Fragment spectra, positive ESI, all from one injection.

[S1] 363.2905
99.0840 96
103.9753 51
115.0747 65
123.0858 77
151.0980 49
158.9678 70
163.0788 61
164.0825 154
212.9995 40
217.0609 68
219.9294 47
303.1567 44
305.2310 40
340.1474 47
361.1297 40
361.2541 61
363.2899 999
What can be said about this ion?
Ion formula probably C21H40NaO3+. Another ion of the same compound would help confirm this. Retention time: 452 s.

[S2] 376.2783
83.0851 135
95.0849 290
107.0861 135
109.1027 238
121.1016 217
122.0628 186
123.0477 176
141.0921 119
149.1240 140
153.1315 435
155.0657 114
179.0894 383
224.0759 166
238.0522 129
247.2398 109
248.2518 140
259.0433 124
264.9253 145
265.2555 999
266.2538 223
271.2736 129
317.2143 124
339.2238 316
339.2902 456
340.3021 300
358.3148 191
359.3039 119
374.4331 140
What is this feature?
Losses from the precursor: HCl to 340.3021. By mass alone: 109.1027 C8H13+, 83.0851 C6H11+. No confident formula. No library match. Retention time: 432 s.

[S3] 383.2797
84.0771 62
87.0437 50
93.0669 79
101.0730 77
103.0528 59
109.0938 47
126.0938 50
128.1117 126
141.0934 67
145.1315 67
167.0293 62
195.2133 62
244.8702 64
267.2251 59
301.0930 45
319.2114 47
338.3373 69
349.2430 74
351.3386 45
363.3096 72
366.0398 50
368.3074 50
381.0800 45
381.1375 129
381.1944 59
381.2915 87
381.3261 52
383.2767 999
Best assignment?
Ion formula probably C22H39O5+. This scan alone may not settle the call. Retention time: 433 s.

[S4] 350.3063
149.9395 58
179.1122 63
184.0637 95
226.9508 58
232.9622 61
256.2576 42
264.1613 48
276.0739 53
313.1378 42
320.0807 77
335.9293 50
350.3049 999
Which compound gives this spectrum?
Ion formula probably C22H40NO2+. This scan alone may not settle the call. Retention time: 438 s.

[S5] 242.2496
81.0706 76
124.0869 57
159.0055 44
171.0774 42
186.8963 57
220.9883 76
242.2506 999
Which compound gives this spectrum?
Ion formula probably C15H32NO+. This scan alone may not settle the call. Retention time: 443 s.

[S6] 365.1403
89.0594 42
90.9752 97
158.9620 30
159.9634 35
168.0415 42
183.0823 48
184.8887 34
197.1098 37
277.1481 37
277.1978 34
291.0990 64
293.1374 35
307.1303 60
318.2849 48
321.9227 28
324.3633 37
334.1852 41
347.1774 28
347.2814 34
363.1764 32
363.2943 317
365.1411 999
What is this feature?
Ion formula probably C20H22NaO5+. Another ion of the same compound would help confirm this. Retention time: 451 s.

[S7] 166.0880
84.0589 45
107.0596 51
124.0893 999
125.0608 64 C7H9O2+
Which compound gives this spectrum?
Ion formula probably C9H12NO2+. This scan alone may not settle the call. Retention time: 458 s.

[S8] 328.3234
75.0479 14
83.0855 37 C6H11+
95.0866 10 C7H11+
96.0851 17
97.0980 19
111.1180 17 C8H15+
139.0460 13
144.0975 14
148.0578 11
179.0645 16
213.9310 11
225.1177 14
239.2387 18 C16H31O+
253.2488 11
255.1629 12
258.1112 19
264.0378 11
267.2739 16
274.0532 14
283.1391 11
284.2692 17
289.1362 22
295.2289 12
310.3128 106 C20H40NO+
311.2966 131 C20H39O2+
311.7571 11
312.3044 10
328.3256 999 precursor
Best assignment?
[M+H]+ of C20H41NO2; a weak lead is NAE 18:0, CCCCCCCCCCCCCCCCCC(=O)NCCO or something close to it. Retention time: 438 s.
Possible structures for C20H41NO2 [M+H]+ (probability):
  NAE 18:0, CCCCCCCCCCCCCCCCCC(=O)NCCO, p=38%
  none of these, p=62%

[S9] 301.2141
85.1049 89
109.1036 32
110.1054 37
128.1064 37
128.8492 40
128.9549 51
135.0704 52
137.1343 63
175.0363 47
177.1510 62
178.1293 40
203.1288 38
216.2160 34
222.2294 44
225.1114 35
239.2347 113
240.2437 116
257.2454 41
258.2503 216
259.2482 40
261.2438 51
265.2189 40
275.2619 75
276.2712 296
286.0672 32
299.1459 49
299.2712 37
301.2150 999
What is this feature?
By mass alone: 137.1343 C10H17+. No confident formula. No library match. Retention time: 449 s.

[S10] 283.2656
81.0691 158 C6H9+
83.0874 189 C6H11+
85.1014 183 C6H13+
95.0848 255 C7H11+
97.0656 202 C6H9O+
97.1028 172 C7H13+
107.0879 361
109.1035 185
111.0812 292 C7H11O+
115.0766 164 C6H11O2+
125.0952 243 C8H13O+
135.1189 320 C10H15+
139.1140 312
149.1362 288
151.1548 147
153.1284 258 C10H17O+
163.1483 134
167.1463 296
177.1656 144
181.1599 333 C12H21O+
191.1799 176
195.1780 196
199.1692 166 C12H23O2+
209.1934 161
247.2432 880 C18H31+
248.2491 155
265.2550 999 C18H33O+
283.2664 144 precursor
Annotation?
C18H35O2+; most likely C18H34O2 as [M+H]+. No structure assigned. Likely class: Fatty Acyls. Retention time: 456 s.

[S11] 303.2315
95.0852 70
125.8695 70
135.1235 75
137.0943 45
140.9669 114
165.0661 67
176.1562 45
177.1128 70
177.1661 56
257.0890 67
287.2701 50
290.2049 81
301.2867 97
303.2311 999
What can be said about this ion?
Ion formula probably C20H31O2+. This scan alone may not settle the call. Retention time: 429 s.

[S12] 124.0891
83.0606 7 C4H7N2+
107.0604 7 C6H7N2+
119.9714 8
124.0878 999 precursor
Which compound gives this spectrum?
Ion formula probably C6H10N3+. This scan alone may not settle the call. Retention time: 458 s.

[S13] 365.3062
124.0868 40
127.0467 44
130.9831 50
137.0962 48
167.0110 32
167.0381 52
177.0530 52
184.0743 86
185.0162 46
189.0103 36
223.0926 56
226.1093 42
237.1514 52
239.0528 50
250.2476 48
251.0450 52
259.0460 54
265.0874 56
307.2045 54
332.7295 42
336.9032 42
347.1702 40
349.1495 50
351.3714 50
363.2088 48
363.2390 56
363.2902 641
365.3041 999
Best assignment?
Ion formula probably C23H41O3+. This scan alone may not settle the call. Retention time: 452 s.

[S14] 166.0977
80.9498 29
81.0256 39
81.0407 34
84.0560 26 C3H6N3+
92.0625 25
105.0400 33
123.9520 25
124.0507 36 C5H6N3O+
124.0877 437 C6H10N3+
124.1187 23
124.9311 34
125.0733 61
148.0916 61
149.0775 63
162.0090 34
166.0979 999 precursor
What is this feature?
C8H12N3O+; most likely C8H11N3O as [M+H]+. No structure assigned. Likely class: Organonitrogen compounds. This scan alone may not settle the call. Retention time: 435 s.
Possible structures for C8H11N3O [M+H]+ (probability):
  N-(2,5-dimethylpyrimidin-4-yl)acetamide, CC(=O)Nc1nc(C)ncc1C (in silico), p=7%
  N-(2,6-dimethylpyrimidin-4-yl)acetamide, CC(=O)Nc1cc(C)nc(C)n1 (in silico), p=6%
  N-(4,6-dimethylpyrimidin-2-yl)acetamide, CC(=O)Nc1nc(C)cc(C)n1, p=5%
  none of these, p=82%

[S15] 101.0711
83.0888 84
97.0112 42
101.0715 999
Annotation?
Ion formula probably C4H9N2O+. This scan alone may not settle the call. Retention time: 440 s.

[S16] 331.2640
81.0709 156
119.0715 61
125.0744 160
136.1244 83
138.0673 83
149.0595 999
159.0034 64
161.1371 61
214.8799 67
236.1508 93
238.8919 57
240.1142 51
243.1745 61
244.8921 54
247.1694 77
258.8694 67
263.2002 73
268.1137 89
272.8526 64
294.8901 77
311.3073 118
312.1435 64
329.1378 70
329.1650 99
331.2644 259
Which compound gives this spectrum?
Ion formula C20H36NaO2+; adduct and structure open. Another ion of the same compound would help confirm this. Retention time: 433 s.

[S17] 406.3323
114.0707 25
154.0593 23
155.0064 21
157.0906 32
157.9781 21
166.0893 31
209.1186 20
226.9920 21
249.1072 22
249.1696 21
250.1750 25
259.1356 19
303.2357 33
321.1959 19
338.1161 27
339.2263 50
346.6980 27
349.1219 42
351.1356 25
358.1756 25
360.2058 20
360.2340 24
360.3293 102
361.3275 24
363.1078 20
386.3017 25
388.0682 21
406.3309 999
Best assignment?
Ion formula probably C25H44NO3+. Retention time: 455 s.

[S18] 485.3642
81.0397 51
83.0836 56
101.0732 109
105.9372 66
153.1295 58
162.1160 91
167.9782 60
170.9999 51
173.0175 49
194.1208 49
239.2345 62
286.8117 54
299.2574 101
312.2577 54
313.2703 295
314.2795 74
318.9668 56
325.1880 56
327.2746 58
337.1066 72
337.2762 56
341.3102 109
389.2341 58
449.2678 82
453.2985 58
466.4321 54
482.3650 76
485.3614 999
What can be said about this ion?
Ion formula probably C31H49O4+. This scan alone may not settle the call. Retention time: 439 s.

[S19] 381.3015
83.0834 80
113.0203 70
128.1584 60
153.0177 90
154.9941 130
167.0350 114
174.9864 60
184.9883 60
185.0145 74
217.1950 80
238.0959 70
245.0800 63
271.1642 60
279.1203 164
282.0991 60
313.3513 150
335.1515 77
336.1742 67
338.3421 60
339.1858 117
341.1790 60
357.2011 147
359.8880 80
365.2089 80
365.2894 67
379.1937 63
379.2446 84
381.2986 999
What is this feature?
Ion formula probably C23H41O4+. This scan alone may not settle the call. Retention time: 459 s.

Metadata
Source: Homo sapiens
Instrument: impact
Study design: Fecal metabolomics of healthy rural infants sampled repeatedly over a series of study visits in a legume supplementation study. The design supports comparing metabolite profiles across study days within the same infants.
Time: day 24
Method: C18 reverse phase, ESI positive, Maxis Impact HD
Clinical group: healthy
Material: feces
Extract: ethanol-water (9:1)
Data set: Malawi Legume Study
